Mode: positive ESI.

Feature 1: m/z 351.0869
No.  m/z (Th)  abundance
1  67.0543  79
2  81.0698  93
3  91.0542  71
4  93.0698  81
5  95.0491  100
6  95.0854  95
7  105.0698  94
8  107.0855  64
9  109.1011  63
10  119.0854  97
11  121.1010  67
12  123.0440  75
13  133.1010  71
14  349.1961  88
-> Tentative composition C20H15O6+. A better scan would help confirm this. Eluted at 4.6 min.

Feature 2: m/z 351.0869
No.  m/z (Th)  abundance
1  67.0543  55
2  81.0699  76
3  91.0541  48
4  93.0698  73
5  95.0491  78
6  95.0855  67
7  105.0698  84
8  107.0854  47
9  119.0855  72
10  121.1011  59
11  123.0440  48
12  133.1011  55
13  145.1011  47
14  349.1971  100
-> Tentative composition C20H15O6+. A better scan would help confirm this. Eluted at 4.5 min.

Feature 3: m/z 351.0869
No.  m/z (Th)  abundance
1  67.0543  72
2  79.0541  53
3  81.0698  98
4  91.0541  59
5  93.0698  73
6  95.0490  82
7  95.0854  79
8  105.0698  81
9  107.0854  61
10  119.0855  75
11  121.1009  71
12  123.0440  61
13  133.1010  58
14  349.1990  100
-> Ion formula C20H15O6+; adduct and structure open. This ion alone may not settle the call. Eluted at 4.5 min.

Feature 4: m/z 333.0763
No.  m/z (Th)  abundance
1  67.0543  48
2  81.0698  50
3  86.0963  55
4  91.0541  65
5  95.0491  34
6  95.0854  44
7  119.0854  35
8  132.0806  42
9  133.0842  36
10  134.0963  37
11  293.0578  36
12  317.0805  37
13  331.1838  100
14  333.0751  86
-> Small ions: 134.0963 C9H12N+, 132.0806 C9H10N+, 119.0854 C9H11+, 95.0854 C7H11+, 91.0541 C7H7+, 86.0963 C5H12N+, 81.0698 C6H9+, 67.0543 C5H7+. Eluted at 4.5 min.

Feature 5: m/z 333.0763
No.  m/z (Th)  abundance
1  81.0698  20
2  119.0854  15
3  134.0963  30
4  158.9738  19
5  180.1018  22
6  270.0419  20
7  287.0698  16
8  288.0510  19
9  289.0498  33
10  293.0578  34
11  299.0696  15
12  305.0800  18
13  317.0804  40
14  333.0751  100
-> Losses from the precursor: CH2O2 to 287.0698. Small ions: 134.0963 C9H12N+, 119.0854 C9H11+, 81.0698 C6H9+. Eluted at 4.5 min.

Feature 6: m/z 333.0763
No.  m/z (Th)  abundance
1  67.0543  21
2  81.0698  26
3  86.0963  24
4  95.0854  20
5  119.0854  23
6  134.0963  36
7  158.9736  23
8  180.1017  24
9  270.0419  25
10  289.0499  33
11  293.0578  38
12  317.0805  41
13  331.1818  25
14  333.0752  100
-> Small ions: 134.0963 C9H12N+, 119.0854 C9H11+, 95.0854 C7H11+, 86.0963 C5H12N+, 81.0698 C6H9+, 67.0543 C5H7+. Formula candidates: C12H17N2O7S+, score 0.18. Eluted at 4.5 min.

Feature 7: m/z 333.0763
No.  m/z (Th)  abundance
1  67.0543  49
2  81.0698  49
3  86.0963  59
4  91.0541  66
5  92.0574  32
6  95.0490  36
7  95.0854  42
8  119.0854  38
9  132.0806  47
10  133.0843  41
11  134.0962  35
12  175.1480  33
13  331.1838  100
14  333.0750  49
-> Small ions: 134.0962 C9H12N+, 132.0806 C9H10N+, 119.0854 C9H11+, 95.0854 C7H11+, 91.0541 C7H7+, 86.0963 C5H12N+, 81.0698 C6H9+, 67.0543 C5H7+. Eluted at 4.6 min.

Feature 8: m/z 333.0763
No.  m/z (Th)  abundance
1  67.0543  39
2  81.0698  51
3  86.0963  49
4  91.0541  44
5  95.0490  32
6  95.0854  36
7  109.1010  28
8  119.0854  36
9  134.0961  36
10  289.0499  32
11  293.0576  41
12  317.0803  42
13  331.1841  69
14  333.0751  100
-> Small ions: 134.0961 C9H12N+, 119.0854 C9H11+, 109.1010 C8H13+, 95.0854 C7H11+, 91.0541 C7H7+, 86.0963 C5H12N+, 81.0698 C6H9+, 67.0543 C5H7+. Eluted at 4.5 min.

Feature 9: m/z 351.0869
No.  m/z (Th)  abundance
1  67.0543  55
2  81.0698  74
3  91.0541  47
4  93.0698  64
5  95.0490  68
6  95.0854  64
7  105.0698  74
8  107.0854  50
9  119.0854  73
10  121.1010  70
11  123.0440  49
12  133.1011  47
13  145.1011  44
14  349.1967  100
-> Tentative composition C20H15O6+. A better scan would help confirm this. Eluted at 4.5 min.

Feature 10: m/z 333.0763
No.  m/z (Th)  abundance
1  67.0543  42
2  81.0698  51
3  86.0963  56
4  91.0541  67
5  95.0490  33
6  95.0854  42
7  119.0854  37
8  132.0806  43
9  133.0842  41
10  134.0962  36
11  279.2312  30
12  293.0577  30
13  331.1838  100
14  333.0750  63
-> Small ions: 134.0962 C9H12N+, 132.0806 C9H10N+, 119.0854 C9H11+, 95.0854 C7H11+, 91.0541 C7H7+, 86.0963 C5H12N+, 81.0698 C6H9+, 67.0543 C5H7+. Eluted at 4.5 min.

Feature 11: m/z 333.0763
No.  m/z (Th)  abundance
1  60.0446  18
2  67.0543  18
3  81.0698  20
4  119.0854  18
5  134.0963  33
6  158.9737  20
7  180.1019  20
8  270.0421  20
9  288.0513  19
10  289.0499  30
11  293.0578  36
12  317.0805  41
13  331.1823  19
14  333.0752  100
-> Small ions: 134.0963 C9H12N+, 119.0854 C9H11+, 81.0698 C6H9+, 67.0543 C5H7+, 60.0446 C2H6NO+. Eluted at 4.5 min.

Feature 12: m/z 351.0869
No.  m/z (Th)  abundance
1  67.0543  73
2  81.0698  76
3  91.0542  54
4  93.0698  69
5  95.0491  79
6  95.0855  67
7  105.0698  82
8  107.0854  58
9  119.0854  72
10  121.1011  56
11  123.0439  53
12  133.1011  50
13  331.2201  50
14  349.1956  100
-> Ion formula C20H15O6+; adduct and structure open. This ion alone may not settle the call. Eluted at 4.5 min.

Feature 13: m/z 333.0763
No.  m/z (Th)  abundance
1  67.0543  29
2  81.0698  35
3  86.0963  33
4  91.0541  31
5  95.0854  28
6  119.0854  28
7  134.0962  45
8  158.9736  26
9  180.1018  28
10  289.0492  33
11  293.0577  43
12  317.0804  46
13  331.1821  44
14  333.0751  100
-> Small ions: 134.0962 C9H12N+, 119.0854 C9H11+, 95.0854 C7H11+, 91.0541 C7H7+, 86.0963 C5H12N+, 81.0698 C6H9+, 67.0543 C5H7+. Eluted at 4.5 min.

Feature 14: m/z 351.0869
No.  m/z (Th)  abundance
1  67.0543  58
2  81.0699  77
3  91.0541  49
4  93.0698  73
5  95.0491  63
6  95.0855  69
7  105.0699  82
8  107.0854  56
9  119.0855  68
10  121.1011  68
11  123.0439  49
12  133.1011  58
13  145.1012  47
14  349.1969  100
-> Ion formula C20H15O6+; adduct and structure open. A better scan would help confirm this. Eluted at 4.5 min.

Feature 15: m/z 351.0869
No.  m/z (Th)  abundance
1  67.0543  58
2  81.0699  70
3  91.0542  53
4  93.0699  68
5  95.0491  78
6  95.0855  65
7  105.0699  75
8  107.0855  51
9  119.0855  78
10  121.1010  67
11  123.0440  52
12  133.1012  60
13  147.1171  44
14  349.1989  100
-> Ion formula C20H15O6+; adduct and structure open. This ion alone may not settle the call. Eluted at 4.5 min.

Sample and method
MS platform: Q Exactive
Run type: pooled QC
Method: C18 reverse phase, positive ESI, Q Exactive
Dataset: Chemical and Genetic Fungal Diversity
Accession: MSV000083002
